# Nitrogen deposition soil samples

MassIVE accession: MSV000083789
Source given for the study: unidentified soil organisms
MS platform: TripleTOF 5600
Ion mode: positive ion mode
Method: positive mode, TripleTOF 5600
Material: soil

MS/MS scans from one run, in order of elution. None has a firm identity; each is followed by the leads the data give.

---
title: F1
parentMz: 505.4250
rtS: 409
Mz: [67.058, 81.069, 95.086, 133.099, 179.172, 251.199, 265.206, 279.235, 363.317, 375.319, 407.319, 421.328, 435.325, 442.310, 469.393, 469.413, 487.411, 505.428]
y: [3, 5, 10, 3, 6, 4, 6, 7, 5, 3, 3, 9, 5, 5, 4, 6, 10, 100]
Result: Best ion formula, uncertain: C32H57O4+.

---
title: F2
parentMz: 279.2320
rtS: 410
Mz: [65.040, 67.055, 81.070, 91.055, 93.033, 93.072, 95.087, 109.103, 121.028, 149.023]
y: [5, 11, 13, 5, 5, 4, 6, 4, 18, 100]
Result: Composition C18H31O2+; not identified further. Some main peaks are unassigned, so the spectrum may be mixed.

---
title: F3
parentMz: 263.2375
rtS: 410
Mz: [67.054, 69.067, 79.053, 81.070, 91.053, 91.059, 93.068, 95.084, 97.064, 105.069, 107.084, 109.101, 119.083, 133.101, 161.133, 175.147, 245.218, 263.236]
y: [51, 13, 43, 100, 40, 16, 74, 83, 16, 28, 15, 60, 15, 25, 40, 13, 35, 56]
ion: ["C5H7+", null, "C6H7+", "C6H9+", "C7H7+", null, null, "C7H11+", "C6H9O+", "C8H9+", "C8H11+", "C8H13+", null, "C10H13+", "C12H17+", "C13H19+ loss of C5H12O", null, "precursor"]
Result: Best ion formula, uncertain: C18H31O+.

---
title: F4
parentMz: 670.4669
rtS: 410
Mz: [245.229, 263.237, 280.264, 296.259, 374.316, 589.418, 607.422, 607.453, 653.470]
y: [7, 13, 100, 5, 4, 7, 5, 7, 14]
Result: Ranked ion formulas (unconfirmed): C37H68NO7S+ 0.09. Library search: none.

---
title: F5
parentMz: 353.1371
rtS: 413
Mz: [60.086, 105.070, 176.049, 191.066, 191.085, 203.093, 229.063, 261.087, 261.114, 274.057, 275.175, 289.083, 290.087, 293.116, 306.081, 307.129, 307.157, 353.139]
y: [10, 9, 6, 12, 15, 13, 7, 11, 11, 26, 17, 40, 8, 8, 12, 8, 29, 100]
ion: [null, "C8H9+", null, "C9H12NaO3+", null, "C9H15O5+", "C17H9O+", "C16H14NaO2+ loss of C3H8O3", "C15H17O4+ loss of C4H5NaO", null, null, null, null, null, null, "C18H20NaO3+ loss of CH2O2", null, "precursor"]
Result: [M+Na]+ of C19H22O5; best candidate, uncertain: OCC(O)COc1ccc(Cc2ccc(OCC3CO3)cc2)cc1. Another ion of the same compound would help confirm this.

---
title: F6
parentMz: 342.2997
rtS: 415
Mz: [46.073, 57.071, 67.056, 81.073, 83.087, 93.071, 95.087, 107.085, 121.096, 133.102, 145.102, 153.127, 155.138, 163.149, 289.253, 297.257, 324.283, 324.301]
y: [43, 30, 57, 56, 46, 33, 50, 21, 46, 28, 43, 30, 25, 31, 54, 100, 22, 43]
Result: Best ion formula, uncertain: C20H40NO3+. Some main peaks are unassigned, so the spectrum may be mixed.

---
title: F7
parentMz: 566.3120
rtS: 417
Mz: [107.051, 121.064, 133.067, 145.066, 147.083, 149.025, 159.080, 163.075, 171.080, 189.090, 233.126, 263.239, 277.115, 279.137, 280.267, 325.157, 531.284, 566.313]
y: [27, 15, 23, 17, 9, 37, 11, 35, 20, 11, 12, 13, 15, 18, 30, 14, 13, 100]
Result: No confident formula. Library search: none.

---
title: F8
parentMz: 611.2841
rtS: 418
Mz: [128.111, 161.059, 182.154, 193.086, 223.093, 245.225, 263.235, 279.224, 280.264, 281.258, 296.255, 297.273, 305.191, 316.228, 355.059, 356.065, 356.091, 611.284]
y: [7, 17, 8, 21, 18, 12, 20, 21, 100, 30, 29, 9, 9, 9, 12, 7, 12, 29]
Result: Composition C32H44NaO10+; not identified further. Another ion of the same compound would help confirm this.
